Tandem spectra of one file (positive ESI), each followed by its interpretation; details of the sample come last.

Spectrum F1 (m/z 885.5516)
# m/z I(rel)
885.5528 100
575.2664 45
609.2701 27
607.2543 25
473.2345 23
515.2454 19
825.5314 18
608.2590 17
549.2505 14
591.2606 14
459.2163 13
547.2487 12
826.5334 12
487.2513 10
Likely formula C55H72N4O6 ([M+H]+, ion C55H73N4O6+). This scan alone may not settle the call. Estimated probability 0.74. Observed at 370 s.
Peak assignments: 885.5528: precursor; 826.5334: C54H70N2O5+•; 825.5314: C53H69N4O4+ loss of C2H4O2; 609.2701: C35H37N4O6+; 607.2543: C35H35N4O6+; 591.2606: C35H35N4O5+; 575.2664: C35H35N4O4+; 549.2505: C33H33N4O4+; 547.2487: C36H35O5+; 487.2513: C32H31N4O+
Possible structures for C55H72N4O6 [M+H]+ (probability): 22% Pheophytin-b, C=Cc1c(C)c2cc3nc(c4c5[nH]c(cc6nc(cc1[nH]2)C(C=O)=C6CC)c(C)c5C(=O)C4C(=O)OC)C(CCC(=O)OCC=C(C)CCCC(C)CCCC(C)CCCC(C)C)C3C; 7% C=CC1=C(C)c2cc3[nH]c(c4c5nc(cc6[nH]c(cc1n2)c(C=O)c6CC)C(C)=C5C(=O)C4C(=O)OC)C(CCC(=O)OCC=C(C)CCCC(C)CCCC(C)CCCC(C)C)C3C; 3% C=CC1=C(CO)c2cc3[nH]c(cc4nc(c5c6[nH]c(cc1n2)c(C)c6C(O)=C5C(=O)OC)C(CCC(=O)OCC=C(C)CCCC(C)CCCC(C)CCCC(C)C)C4C)c(C)c3C=C; 3% CCC1=C(C)c2cc3[nH]c(cc4nc(c5c6[nH]c(cc1n2)c(C)c6C(=O)C=5C(=O)OC)C(CCC(=O)OCC=C(C)CCCC(C)CCCC(C)CCCC(C)C)=C4C)c(C)c3=C(C)O; 3% CCC1=C(C)c2cc3[nH]c(cc4nc(c5c6[nH]c(cc1n2)c(C)c6C(O)=C5C(=O)OC)C(CCC(=O)OCC=C(C)CCCC(C)CCCC(C)CCCC(C)C)=C4C)c(C)c3C(C)=O; 62% something else

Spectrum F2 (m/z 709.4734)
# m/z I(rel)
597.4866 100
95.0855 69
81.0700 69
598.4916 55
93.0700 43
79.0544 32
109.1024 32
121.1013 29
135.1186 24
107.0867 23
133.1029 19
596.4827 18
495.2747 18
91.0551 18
Tentative composition C38H71NaO8P+. This scan alone may not settle the call. Observed at 371 s.

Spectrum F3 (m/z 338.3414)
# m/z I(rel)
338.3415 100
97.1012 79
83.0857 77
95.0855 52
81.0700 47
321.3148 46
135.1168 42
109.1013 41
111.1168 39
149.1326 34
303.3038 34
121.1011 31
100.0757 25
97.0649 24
Likely formula C22H43NO ([M+H]+, ion C22H44NO+). Estimated probability 0.98. Observed at 371 s.
Peak assignments: 338.3415: precursor; 321.3148: C22H41O+ loss of NH3; 303.3038: C22H39+ loss of H2O + NH3; 149.1326: C11H17+; 135.1168: C10H15+; 121.1011: C9H13+; 111.1168: C8H15+; 109.1013: C8H13+; 100.0757: C5H10NO+; 97.1012: C7H13+; 97.0649: C6H9O+; 95.0855: C7H11+; 83.0857: C6H11+; 81.0700: C6H9+

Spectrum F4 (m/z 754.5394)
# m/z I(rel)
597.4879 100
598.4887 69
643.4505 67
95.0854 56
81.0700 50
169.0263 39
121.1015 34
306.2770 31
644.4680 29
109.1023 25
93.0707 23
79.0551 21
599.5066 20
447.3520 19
Tentative composition C42H77NO8P+. Estimated probability 0.83. Observed at 373 s.
Peak assignments: 644.4680: C35H67NO7P+; 643.4505: C39H64O5P+; 599.5066: C39H67O4+; 169.0263: C4H10O5P+; 121.1015: C9H13+; 95.0854: C7H11+; 93.0707: C7H9+; 81.0700: C6H9+; 79.0551: C6H7+

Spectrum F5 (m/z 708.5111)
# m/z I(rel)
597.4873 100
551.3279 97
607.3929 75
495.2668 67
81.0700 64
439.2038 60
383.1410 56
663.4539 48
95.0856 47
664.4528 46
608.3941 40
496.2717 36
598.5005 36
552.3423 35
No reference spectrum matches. No confident formula. Mass differences fit C2H7N to 663.4539. Small ions: 95.0856 C7H11+, 81.0700 C6H9+. Observed at 380 s.

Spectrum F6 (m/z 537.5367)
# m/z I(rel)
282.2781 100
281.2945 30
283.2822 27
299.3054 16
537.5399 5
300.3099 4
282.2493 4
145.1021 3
[M+H]+ of C34H68N2O2; a weak lead is N-[2-(hexadecanoylamino)ethyl]hexadecanamide, CCCCCCCCCCCCCCCC(=O)NCCNC(=O)CCCCCCCCCCCCCCC or something close to it. Estimated probability 0.68. Observed at 383 s.
Peak assignments: 537.5399: precursor; 299.3054: C18H39N2O+; 282.2781: C18H36NO+; 281.2945: C18H37N2+
Possible structures for C34H68N2O2 [M+H]+ (probability): 68% N-[2-(hexadecanoylamino)ethyl]hexadecanamide, CCCCCCCCCCCCCCCC(=O)NCCNC(=O)CCCCCCCCCCCCCCC; 32% something else

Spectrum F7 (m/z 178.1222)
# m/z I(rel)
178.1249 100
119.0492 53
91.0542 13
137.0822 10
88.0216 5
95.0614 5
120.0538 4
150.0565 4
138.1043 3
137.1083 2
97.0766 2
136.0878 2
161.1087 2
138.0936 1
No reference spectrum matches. Ranked ion formulas (unconfirmed): C11H16NO+ (score 0.28, explains 42%). Mass differences fit C3H9N to 119.0492. Small ions: 91.0542 C7H7+. Possible markers: 91.0542 (benzyl or tropylium). Observed at 384 s.

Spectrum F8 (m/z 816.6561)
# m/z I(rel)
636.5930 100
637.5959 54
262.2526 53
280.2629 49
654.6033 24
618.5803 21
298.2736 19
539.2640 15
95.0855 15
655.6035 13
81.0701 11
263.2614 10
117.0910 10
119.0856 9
Likely formula C46H89NO10 ([M+H]+, ion C46H90NO10+). Estimated probability 0.83. Observed at 384 s.
Peak assignments: 655.6035: C44H79O3+; 654.6033: C40H80NO5+; 637.5959: C44H77O2+; 636.5930: C40H78NO4+; 618.5803: C40H76NO3+; 298.2736: C18H36NO2+; 280.2629: C18H34NO+; 262.2526: C18H32N+; 119.0856: C9H11+; 117.0910: C6H13O2+; 95.0855: C7H11+; 81.0701: C6H9+

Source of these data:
Sample origin: Zea mays with Bacillus subtilis
MS platform: Q-Exactive
Study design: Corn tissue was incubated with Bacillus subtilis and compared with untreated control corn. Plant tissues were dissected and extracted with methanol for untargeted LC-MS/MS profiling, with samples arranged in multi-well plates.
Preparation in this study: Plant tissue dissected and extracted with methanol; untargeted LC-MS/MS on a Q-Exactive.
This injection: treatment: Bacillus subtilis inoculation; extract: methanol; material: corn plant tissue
Study: Corn-Bacillus Interaction V
